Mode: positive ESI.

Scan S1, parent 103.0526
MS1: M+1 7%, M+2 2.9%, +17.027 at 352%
top [over 50%]:
51.023 [C4H3+ (loss of C4H4)], 53.038 [C4H5+ (loss of C4H2)]
high [15 to 50%]:
50.014
mid [4 to 15%]:
55.017, 77.038 [C6H5+ (loss of C2H2)]
low [up to 4%]:
41.038, 52.025, 103.054 [C8H7+ (precursor)]
-> Ion formula probably C8H7+. Estimated probability 0.68. Observed at 5.1 min. Collision energy 20.

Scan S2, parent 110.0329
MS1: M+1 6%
top [over 50%]:
55.028 [C2H3N2+ (loss of C2HNO)]
mid [4 to 15%]:
44.013 [CH2NO+ (loss of C3H2N2)], 53.013 [C2HN2+ (loss of C2H3NO)], 82.039 [C3H4N3+ (loss of CO)]
low [up to 4%]:
42.033, 67.028
-> Likely formula C4H3N3O ([M+H]+, ion C4H4N3O+). A better scan would help confirm this. Estimated probability 0.92. Observed at 5.2 min. Collision energy 20.
Chance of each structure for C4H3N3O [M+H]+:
0.07 N=C1N=CC=NC1=O (in silico)
0.03 N=C1C=NC=NC1=O (in silico)
0.03 4-hydroxy-1H-imidazole-5-carbonitrile, N#Cc1[nH]cnc1O
0.03 Imidazooxazole, C1=NC2=NCOC2=N1
0.84 none of these

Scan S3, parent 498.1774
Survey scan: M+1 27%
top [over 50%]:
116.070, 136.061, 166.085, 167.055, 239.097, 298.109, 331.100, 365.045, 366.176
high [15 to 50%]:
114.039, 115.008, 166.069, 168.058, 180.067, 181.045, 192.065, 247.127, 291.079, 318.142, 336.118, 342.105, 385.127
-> Low-mass fragments fit 116.070 C5H10NO2+. Observed at 5.1 min. Collision energy 20.

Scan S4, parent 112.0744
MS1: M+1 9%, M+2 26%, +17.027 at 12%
top [over 50%]:
70.064 [C4H8N+ (loss of C2H2O)]
high [15 to 50%]:
43.018 [C2H3O+ (loss of C4H7N)]
mid [4 to 15%]:
43.053 [C3H7+ (loss of C3H3NO)], 44.039, 51.029, 53.037 [C4H5+ (loss of C2H5NO)]
low [up to 4%]:
67.042, 71.050
-> Likely formula C6H9NO ([M+H]+, ion C6H10NO+). Estimated probability 0.73. Observed at 4.7 min. Collision energy 20.
Chance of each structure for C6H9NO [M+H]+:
0.15 Cc1nc(C)c(C)o1
0.85 none of these

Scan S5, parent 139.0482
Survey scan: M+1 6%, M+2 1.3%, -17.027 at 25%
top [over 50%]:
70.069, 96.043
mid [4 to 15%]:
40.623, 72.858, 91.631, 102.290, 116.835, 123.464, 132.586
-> Ion formula probably C6H7N2O2+. A better scan would help confirm this. Much of the strong signal is not assigned to this ion. Observed at 4.6 min. Collision energy 20.

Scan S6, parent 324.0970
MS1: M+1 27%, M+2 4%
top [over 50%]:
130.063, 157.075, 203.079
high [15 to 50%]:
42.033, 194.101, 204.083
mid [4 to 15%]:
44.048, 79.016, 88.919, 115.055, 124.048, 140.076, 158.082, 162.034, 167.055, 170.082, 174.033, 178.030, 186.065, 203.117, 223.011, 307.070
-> Ranked ion formulas (unconfirmed): C14H18N3O4S+ (94% of fragment height). Low-mass fragments fit 44.048 C2H6N+, 42.033 C2H4N+. Observed at 5.1 min. Collision energy 20.

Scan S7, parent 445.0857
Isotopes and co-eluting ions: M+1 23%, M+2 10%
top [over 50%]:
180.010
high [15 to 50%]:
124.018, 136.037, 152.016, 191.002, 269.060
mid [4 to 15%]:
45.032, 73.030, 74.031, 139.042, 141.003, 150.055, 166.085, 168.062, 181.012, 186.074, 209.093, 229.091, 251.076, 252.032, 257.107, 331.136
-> Ranked ion formulas (unconfirmed): C21H21N2O5S2+ (91% of fragment height). Low-mass fragments fit 45.032 C2H5O+. Observed at 4.6 min. Collision energy 20.

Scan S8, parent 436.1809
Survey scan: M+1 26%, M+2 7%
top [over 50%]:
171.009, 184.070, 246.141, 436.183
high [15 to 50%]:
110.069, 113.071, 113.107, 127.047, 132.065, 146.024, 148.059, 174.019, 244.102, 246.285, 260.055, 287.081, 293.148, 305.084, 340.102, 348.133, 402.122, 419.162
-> Ranked ion formulas (unconfirmed): C19H26N5O7+ (86% of fragment height). Low-mass fragments fit 132.065 C5H10NO3+, 113.107 C6H13N2+, 113.071 C5H9N2O+. Observed at 5.0 min. Collision energy 20.

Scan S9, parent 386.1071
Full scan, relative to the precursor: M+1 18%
top [over 50%]:
134.026 [C4H8NO2S+]
high [15 to 50%]:
72.081 [C4H10N+], 85.097, 88.020 [C3H6NS+], 134.094 [C9H12N+], 135.053, 138.100, 148.061, 152.029, 166.990, 193.101, 240.129, 258.143 [C11H20N3O4+], 305.110
mid [4 to 15%]:
110.034 [C4H4N3O+], 135.064, 137.044, 156.059, 168.066, 224.066 [C9H10N3O4+], 250.071, 351.123
-> [M+H]+ of C14H19N5O6S; best candidate, uncertain: NC(CCSCC1OC(n2cnc3c(O)ncnc32)C(O)C1O)C(=O)O. A better scan would help confirm this. Estimated probability 0.62. Observed at 4.6 min. Collision energy 20.
Chance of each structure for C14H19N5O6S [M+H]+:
0.62 NC(CCSCC1OC(n2cnc3c(O)ncnc32)C(O)C1O)C(=O)O
0.38 none of these

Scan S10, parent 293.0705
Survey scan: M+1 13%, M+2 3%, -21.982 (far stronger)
top [over 50%]:
161.030 [C6H6N2NaO2+], 293.070 [C11H14N2NaO6+ (precursor)]
high [15 to 50%]:
43.016 [C2H3O+], 44.021, 53.038 [C4H5+], 56.048 [C3H6N+], 70.065 [C4H8N+], 71.084 [C5H11+], 84.079 [C5H10N+], 118.064, 119.085 [C9H11+], 121.064, 130.047 [C3H9NNaO3+], 160.082, 162.031, 163.061, 164.038, 166.083, 180.068, 243.052, 256.077, 262.154
-> Likely formula C11H14N2O6 ([M+Na]+, ion C11H14N2NaO6+). This ion alone may not settle the call. Estimated probability 0.81. Observed at 4.9 min. Collision energy 20.

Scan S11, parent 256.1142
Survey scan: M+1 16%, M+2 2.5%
top [over 50%]:
85.027 [C4H5O2+]
high [15 to 50%]:
57.032 [C3H5O+], 60.080 [C3H10N+]
mid [4 to 15%]:
55.053 [C4H7+], 58.065 [C3H8N+], 70.065 [C4H8N+], 84.080 [C5H10N+], 95.012 [C5H3O2+], 113.021 [C5H5O3+], 134.093, 150.100, 197.043 [C9H9O5+ (loss of C3H9N)], 210.110 [C11H16NO3+ (loss of CH2O2)], 256.115 [C12H18NO5+ (precursor)]
low [up to 4%]:
43.017, 45.033, 93.034, 152.013, 168.113, 211.065, 213.129, 240.085
-> Likely formula C12H17NO5 ([M+H]+, ion C12H18NO5+). Estimated probability 0.71. Observed at 5.0 min. Collision energy 20.
Chance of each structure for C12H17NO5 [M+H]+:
0.52 2-furoylcarnitine, C[N+](C)(C)CC(CC(=O)[O-])OC(=O)c1ccco1
0.48 none of these

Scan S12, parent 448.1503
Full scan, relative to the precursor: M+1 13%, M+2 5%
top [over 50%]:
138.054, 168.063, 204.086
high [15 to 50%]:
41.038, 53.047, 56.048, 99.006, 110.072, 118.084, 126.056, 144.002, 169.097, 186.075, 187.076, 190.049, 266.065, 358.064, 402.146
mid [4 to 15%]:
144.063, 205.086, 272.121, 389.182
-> Ranked ion formulas (unconfirmed): C21H26N3O6S+ (92% of fragment height); C17H26N3O11+ (92% of fragment height). If right, neutral C21H25N3O6S, [M+H]+. If C21H26N3O6S+: peaks explained: 402.146 C20H24N3O4S+, 190.049 C10H8NO3+, 186.075 C8H12NO4+, 169.097 C8H13N2O2+, 168.063 C8H10NO3+, 144.063 C6H10NO3+, 144.002 C3H2N3O4+, 138.054 C7H8NO2+, 126.056 C6H8NO2+, 118.084 C5H12NO2+, 56.048 C3H6N+, 41.038 C3H5+. Losses from the precursor: CH2O2 to 402.146, C6H8O6 to 272.121. Observed at 4.7 min. Collision energy 20.

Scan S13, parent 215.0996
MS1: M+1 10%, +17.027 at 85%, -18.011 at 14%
top [over 50%]:
56.048 [C3H6N+]
high [15 to 50%]:
43.017 [C2H3O+], 55.054 [C4H7+], 70.064 [C4H8N+], 72.079 [C4H10N+], 84.081 [C5H10N+], 127.085 [C6H11N2O+ (loss of C3H4O3)]
mid [4 to 15%]:
41.038 [C3H5+], 44.048 [C2H6N+], 53.038 [C4H5+], 58.077, 84.043 [C4H6NO+], 85.075 [C4H9N2+], 100.073, 110.058, 112.072, 126.090 [C7H12NO+ (loss of C2H3NO3)], 151.084 [C8H11N2O+ (loss of CH2O2 + H2O)], 155.081 [C7H11N2O2+ (loss of C2H4O2)], 158.093, 173.089, 175.109
-> Ion formula probably C9H15N2O4+. This ion alone may not settle the call. Estimated probability 0.70. Observed at 4.8 min. Collision energy 20.

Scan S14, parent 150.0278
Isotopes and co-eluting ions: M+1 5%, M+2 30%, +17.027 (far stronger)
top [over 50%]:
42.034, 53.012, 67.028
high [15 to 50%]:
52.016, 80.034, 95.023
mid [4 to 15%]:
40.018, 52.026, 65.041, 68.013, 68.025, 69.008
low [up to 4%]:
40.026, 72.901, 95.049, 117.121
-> Ranked ion formulas (unconfirmed): C6H4N3O2+ (72% of fragment height). Low-mass fragments fit 69.008 C2HN2O+, 68.013 C3H2NO+, 67.028 C3H3N2+, 53.012 C2HN2+, 52.016 C3H2N+, 42.034 C2H4N+, 40.018 C2H2N+. Observed at 5.0 min. Collision energy 20.

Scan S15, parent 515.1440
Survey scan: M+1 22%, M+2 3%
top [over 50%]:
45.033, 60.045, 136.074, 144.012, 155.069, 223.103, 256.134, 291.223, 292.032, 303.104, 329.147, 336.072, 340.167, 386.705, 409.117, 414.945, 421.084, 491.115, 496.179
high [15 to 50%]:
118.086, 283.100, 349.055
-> Low-mass fragments fit 118.086 C5H12NO2+, 60.045 C2H6NO+, 45.033 C2H5O+. Observed at 5.0 min. Collision energy 20.

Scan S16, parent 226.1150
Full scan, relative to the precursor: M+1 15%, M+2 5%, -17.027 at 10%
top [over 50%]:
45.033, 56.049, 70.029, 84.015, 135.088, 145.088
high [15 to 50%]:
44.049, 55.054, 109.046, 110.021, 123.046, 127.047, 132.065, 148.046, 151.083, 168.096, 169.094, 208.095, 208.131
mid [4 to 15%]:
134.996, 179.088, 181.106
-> Losses from the precursor: C2H5NO2 to 151.083. Low-mass fragments fit 70.029 C3H4NO+, 56.049 C3H6N+, 55.054 C4H7+, 45.033 C2H5O+, 44.049 C2H6N+. Observed at 4.8 min. Collision energy 20.

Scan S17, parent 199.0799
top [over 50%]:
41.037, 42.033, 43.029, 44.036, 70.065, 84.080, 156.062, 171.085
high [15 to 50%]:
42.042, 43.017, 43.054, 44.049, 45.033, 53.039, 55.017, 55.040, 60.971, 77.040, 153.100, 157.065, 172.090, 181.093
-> Ranked ion formulas (unconfirmed): C7H11N4O3+ (79% of fragment height). Losses from the precursor: CO to 171.085. Low-mass fragments fit 70.065 C4H8N+, 53.039 C4H5+, 45.033 C2H5O+, 44.049 C2H6N+, 43.054 C3H7+, 43.017 C2H3O+, 42.033 C2H4N+, 41.037 C3H5+. Possible markers: 70.065 (proline immonium). Observed at 5.0 min. Collision energy 20.

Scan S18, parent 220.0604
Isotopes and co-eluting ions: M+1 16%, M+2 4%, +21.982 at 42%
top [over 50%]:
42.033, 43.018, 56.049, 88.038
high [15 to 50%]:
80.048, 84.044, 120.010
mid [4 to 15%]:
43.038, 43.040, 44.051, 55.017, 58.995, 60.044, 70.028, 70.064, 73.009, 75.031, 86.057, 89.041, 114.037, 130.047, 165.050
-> Ranked ion formulas (unconfirmed): C8H14NO4S+ (86% of fragment height). Low-mass fragments fit 88.038 C3H6NO2+, 70.064 C4H8N+, 70.028 C3H4NO+, 56.049 C3H6N+, 55.017 C3H3O+, 44.051 C2H6N+, 43.018 C2H3O+, 42.033 C2H4N+. Observed at 4.8 min. Collision energy 20.

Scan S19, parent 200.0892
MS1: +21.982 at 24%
top [over 50%]:
42.033 [C2H4N+], 84.080 [C5H10N+]
high [15 to 50%]:
41.039 [C3H5+], 43.018 [C2H3O+], 43.029, 43.053 [C3H7+], 44.049 [C2H6N+], 45.039, 45.056, 55.054 [C4H7+], 56.050 [C3H6N+], 56.057, 57.033 [C3H5O+], 58.063 [C3H8N+], 72.080 [C4H10N+], 82.063 [C5H8N+], 86.099, 126.089, 138.089 [C8H12NO+ (loss of CH2O3)], 172.089
mid [4 to 15%]:
69.070 [C5H9+], 114.089
-> Ion formula probably C9H14NO4+. A better scan would help confirm this. Estimated probability 0.80. Observed at 4.9 min. Collision energy 20.

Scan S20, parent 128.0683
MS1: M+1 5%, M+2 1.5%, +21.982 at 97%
top [over 50%]:
56.048 [C3H6N+ (loss of C3H4O2)]
mid [4 to 15%]:
41.039 [C3H5+ (loss of C3H5NO2)], 42.033 [C2H4N+ (loss of C4H6O2)], 43.036, 44.013 [CH2NO+ (loss of C5H8O)], 44.047 [C2H6N+ (loss of C4H4O2)], 56.012 [C2H2NO+ (loss of C4H8O)], 57.051, 57.934, 102.046
low [up to 4%]:
84.076
-> The ion is C6H10NO2+. A better scan would help confirm this. Estimated probability 0.98. Observed at 4.8 min. Collision energy 20.

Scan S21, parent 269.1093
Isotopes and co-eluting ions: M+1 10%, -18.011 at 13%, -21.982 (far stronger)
top [over 50%]:
134.058, 152.069
high [15 to 50%]:
44.047, 53.038 [C4H5+], 56.049 [C3H6N+], 81.034 [C5H5O+], 105.044 [C6H5N2+], 139.047 [C4H8N2NaO2+], 251.102, 252.102, 269.108 [C10H18N2NaO5+ (precursor)]
mid [4 to 15%]:
60.044 [C2H6NO+], 66.045, 80.048, 85.075 [C4H9N2+], 93.045 [C5H5N2+], 106.065 [C7H8N+], 122.022, 137.082, 175.084, 194.126, 224.126
-> [M+Na]+ of C10H18N2O5; best candidate, uncertain: gamma-glutamylvaline, CC(C)C(NC(=O)CCC(N)C(=O)O)C(=O)O. This ion alone may not settle the call. Estimated probability 0.65. Observed at 5.0 min. Collision energy 20.

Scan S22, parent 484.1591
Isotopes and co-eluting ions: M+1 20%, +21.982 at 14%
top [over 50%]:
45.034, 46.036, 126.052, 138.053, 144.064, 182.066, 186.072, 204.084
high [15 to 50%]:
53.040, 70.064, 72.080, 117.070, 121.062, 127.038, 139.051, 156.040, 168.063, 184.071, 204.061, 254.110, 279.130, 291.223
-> Low-mass fragments fit 72.080 C4H10N+, 70.064 C4H8N+, 53.040 C4H5+, 45.034 C2H5O+. Possible markers: 70.064 (proline immonium). Observed at 4.9 min. Collision energy 20.

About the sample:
Species: Homo sapiens
Acquired on: Bruker TIMS tof MS
Extract: FASP filtrate
Material: urine
Run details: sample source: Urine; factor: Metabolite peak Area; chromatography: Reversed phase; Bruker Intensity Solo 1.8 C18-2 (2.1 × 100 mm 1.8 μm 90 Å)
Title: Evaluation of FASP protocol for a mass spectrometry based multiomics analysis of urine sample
